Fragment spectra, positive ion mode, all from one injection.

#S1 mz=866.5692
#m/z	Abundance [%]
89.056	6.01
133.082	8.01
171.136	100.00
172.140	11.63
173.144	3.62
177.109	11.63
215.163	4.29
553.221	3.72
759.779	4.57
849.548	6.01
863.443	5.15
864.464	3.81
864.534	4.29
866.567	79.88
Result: Best ion formula, uncertain: C40H84NO18+. This scan alone may not settle the call. Retention time: 5.1 min.

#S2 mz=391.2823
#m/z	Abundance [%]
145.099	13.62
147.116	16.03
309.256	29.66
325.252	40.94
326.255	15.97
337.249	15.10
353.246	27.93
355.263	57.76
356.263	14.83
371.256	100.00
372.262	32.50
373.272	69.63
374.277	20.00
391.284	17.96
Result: Losses from the precursor: H2O to 373.272, 3 H2O to 337.249. Fragment formulas: 373.272 C24H37O3+, 355.263 C24H35O2+, 325.252 C23H33O+, 309.256 C23H33+. Composition C24H39O4+; not identified further. Retention time: 5.1 min.

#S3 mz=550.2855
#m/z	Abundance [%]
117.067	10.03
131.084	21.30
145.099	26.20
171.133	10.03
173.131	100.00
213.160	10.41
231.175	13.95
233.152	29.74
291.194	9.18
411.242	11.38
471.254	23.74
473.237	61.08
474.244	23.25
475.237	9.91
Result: Best ion formula, uncertain: C25H44NO12+. This scan alone may not settle the call. Much of the strong signal is not assigned to this ion. Retention time: 5.1 min.

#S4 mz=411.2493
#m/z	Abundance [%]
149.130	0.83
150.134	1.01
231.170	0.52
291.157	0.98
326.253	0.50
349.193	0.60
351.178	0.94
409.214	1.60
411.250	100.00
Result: Best ion formula, uncertain: C24H36NaO4+. This scan alone may not settle the call. Retention time: 5.1 min.

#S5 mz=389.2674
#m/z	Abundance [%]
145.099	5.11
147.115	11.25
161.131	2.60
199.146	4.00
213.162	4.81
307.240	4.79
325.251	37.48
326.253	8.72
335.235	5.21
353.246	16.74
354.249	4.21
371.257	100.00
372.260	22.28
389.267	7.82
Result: Losses from the precursor: H2O to 371.257, 2 H2O to 353.246, CH2O2 + H2O to 325.251. Composition C24H37O4+; not identified further. This scan alone may not settle the call. Retention time: 5.1 min.

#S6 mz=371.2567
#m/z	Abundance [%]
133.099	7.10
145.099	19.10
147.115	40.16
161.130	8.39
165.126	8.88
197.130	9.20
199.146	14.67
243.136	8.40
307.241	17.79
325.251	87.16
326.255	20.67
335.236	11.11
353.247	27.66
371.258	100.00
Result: Losses from the precursor: H2O to 353.247, 2 H2O to 335.236, CH2O2 to 325.251, CH2O2 + H2O to 307.241. Composition C24H35O3+; not identified further. This scan alone may not settle the call. Retention time: 5.1 min.

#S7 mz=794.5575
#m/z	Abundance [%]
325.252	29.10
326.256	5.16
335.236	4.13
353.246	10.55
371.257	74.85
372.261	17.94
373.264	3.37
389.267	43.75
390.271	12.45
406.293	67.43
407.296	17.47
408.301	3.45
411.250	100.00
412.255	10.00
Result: Best ion formula, uncertain: C48H76NO8+. Another ion of the same compound would help confirm this. Retention time: 5.1 min.

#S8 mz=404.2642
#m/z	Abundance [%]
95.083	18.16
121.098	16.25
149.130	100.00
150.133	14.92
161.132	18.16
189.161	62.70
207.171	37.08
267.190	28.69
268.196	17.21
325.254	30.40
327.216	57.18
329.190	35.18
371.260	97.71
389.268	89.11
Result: Composition C20H38NO7+; not identified further. This scan alone may not settle the call. Much of the strong signal is not assigned to this ion. Retention time: 5.2 min.

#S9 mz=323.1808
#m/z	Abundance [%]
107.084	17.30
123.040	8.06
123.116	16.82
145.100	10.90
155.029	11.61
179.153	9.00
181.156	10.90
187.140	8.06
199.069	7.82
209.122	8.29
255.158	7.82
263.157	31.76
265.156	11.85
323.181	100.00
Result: Best ion formula, uncertain: C16H28NaO5+. This scan alone may not settle the call. Retention time: 5.2 min.

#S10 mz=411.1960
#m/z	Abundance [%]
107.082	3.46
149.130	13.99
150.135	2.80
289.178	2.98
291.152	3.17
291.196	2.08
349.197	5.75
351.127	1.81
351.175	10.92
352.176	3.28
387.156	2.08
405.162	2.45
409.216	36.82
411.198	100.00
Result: Losses from the precursor: C2H4O2 to 351.175. Main product ions: 351.175 C17H28NaO6+, 349.197 C18H30NaO5+, 291.196 C18H27O3+. Likely formula C19H32O8 ([M+Na]+, ion C19H32NaO8+). Retention time: 5.2 min.

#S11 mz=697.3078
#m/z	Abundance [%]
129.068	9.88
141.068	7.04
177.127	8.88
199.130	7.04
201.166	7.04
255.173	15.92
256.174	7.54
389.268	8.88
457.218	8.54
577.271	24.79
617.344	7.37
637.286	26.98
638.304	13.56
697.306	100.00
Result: Losses from the precursor: C2H4O2 to 637.286. Best ion formula, uncertain: C32H50NaO15+. This scan alone may not settle the call. Retention time: 5.2 min.

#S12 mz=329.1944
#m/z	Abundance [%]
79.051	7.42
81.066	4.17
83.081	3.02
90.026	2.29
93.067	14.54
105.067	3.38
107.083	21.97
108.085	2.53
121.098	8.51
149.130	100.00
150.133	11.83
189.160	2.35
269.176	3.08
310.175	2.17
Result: Losses from the precursor: C6H12O6 to 149.130. Composition C17H29O6+; not identified further. This scan alone may not settle the call. Much of the strong signal is not assigned to this ion. Retention time: 5.2 min.

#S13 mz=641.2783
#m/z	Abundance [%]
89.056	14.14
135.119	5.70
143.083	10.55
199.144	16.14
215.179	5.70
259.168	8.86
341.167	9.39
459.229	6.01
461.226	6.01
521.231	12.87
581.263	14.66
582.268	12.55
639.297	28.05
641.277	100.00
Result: Best ion formula, uncertain: C29H46NaO14+. This scan alone may not settle the call. Retention time: 5.2 min.

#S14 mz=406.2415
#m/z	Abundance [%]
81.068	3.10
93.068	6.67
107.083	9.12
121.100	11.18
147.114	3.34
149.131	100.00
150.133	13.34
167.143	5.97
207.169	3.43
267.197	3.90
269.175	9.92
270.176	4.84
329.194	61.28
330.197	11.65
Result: Best ion formula, uncertain: C19H36NO8+. This scan alone may not settle the call. Retention time: 5.3 min.

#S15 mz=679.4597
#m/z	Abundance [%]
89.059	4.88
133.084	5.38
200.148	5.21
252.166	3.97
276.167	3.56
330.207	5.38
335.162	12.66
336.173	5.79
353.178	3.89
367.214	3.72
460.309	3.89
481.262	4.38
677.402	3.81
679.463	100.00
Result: Best ion formula, uncertain: C33H68NaO12+. Another ion of the same compound would help confirm this. Retention time: 5.3 min.

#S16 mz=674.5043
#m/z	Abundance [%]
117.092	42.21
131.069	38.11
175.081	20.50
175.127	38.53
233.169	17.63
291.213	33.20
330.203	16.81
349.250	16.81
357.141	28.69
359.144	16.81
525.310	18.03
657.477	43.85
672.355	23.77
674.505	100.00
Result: Losses from the precursor: NH3 to 657.477. Best ion formula, uncertain: C33H72NO12+. This scan alone may not settle the call. Retention time: 5.3 min.

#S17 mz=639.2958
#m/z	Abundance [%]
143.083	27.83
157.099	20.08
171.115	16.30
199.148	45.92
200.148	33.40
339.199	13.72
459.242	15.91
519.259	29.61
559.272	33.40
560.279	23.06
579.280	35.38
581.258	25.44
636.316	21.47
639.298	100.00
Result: Best ion formula, uncertain: C30H48NaO13+. This scan alone may not settle the call. Retention time: 5.3 min.

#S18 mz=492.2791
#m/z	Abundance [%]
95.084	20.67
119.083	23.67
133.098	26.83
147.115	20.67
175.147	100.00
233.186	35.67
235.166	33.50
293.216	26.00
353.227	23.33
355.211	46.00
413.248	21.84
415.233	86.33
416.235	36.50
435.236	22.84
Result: Composition C23H42NO10+; not identified further. This scan alone may not settle the call. Much of the strong signal is not assigned to this ion. Retention time: 5.3 min.

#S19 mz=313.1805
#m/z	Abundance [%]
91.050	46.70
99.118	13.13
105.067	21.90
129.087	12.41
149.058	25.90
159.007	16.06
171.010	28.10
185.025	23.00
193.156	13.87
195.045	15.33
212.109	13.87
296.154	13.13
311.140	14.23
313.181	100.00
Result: Best ion formula, uncertain: C20H25O3+. This scan alone may not settle the call. Much of the strong signal is not assigned to this ion. Retention time: 5.3 min.

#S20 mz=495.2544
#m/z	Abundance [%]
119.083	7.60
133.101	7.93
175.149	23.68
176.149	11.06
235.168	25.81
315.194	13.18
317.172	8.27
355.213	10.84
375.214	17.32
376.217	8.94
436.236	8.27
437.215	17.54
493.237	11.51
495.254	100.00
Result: Best ion formula, uncertain: C24H40NaO9+. This scan alone may not settle the call. Retention time: 5.4 min.

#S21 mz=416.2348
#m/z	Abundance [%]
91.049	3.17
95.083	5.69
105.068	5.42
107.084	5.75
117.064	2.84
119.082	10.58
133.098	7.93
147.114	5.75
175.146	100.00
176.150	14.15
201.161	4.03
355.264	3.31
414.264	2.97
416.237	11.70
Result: Best ion formula, uncertain: C23H34N3O2S+. This scan alone may not settle the call. Much of the strong signal is not assigned to this ion. Retention time: 5.4 min.

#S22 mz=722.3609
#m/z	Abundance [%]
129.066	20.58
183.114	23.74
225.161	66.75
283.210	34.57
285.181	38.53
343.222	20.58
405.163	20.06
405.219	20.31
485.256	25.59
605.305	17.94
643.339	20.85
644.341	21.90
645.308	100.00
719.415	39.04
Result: Best ion formula, uncertain: C33H56NO16+. Another ion of the same compound would help confirm this. Retention time: 5.4 min.

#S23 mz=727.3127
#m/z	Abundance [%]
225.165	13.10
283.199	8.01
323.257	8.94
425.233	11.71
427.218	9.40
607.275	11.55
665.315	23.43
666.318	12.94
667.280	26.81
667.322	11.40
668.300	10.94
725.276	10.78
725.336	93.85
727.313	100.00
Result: Best ion formula, uncertain: C33H52NaO16+. This scan alone may not settle the call. Retention time: 5.5 min.

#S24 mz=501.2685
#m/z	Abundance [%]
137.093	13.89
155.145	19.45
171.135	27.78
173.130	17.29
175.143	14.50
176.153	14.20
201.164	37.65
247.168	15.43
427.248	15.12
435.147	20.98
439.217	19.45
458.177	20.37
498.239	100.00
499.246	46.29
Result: Best ion formula, uncertain: C25H41O10+. This scan alone may not settle the call. Much of the strong signal is not assigned to this ion. Retention time: 5.5 min.

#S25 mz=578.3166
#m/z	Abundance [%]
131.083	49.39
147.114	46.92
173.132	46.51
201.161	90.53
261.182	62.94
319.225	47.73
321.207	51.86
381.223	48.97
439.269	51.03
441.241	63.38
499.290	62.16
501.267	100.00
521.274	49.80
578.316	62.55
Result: Best ion formula, uncertain: C27H48NO12+. This scan alone may not settle the call. Retention time: 5.5 min.

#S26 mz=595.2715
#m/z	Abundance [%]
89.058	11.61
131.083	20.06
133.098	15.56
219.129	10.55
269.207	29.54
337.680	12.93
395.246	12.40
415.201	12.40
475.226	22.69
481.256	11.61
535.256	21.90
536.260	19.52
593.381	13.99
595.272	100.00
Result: Best ion formula, uncertain: C28H44NaO12+. This scan alone may not settle the call. Retention time: 5.5 min.

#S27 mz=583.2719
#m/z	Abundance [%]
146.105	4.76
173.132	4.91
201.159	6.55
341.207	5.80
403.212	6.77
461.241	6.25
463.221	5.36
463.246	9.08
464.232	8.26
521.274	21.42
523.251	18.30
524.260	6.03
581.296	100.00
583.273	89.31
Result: Losses from the precursor: C2H4O2 to 523.251. Best ion formula, uncertain: C27H44NaO12+. This scan alone may not settle the call. Retention time: 5.5 min.

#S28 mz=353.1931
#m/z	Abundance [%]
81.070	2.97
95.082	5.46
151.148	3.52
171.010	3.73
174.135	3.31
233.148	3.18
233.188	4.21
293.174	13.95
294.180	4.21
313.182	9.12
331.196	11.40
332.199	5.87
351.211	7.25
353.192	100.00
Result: Main product ions: 293.174 C17H25O4+, 151.148 C11H19+, 81.070 C6H9+. Best ion formula, uncertain: C17H30NaO6+. Retention time: 5.5 min.

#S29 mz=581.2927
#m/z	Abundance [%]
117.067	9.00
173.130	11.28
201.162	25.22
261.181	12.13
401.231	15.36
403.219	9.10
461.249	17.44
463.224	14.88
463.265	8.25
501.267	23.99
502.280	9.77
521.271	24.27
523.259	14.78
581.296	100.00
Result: Losses from the precursor: C2H4O2 to 521.271, C6H12O6 to 401.231. Main product ions: 461.249 C24H38NaO7+, 201.162 C15H21+. Best ion formula, uncertain: C28H46NaO11+. Retention time: 5.5 min.

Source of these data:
Source: Homo sapiens
Instrument: maXis impact HD
Study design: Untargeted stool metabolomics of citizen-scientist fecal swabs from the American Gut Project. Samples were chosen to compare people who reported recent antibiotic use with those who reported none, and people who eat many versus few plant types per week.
Extract: 90% ethanol-water
Method: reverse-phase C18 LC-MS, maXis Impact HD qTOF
Material: stool (fecal swab)
Project: American Gut Phase 1 - Metabolomics
